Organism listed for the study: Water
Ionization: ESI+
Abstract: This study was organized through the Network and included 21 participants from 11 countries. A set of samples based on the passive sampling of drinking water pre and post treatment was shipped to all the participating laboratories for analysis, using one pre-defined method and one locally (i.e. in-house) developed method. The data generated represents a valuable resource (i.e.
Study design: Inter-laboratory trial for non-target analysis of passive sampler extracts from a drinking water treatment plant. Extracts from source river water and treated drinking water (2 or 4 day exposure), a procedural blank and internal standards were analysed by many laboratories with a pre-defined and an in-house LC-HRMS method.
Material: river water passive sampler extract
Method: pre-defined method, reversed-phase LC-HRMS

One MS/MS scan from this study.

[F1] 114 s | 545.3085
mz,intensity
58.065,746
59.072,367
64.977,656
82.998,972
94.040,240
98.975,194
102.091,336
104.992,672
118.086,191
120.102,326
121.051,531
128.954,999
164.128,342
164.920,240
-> Small ions: 164.128 C7H18NO3+, 120.102 C5H14NO2+, 118.086 C5H12NO2+, 102.091 C5H12NO+, 94.040 C4H4N3+, 58.065 C3H8N+.
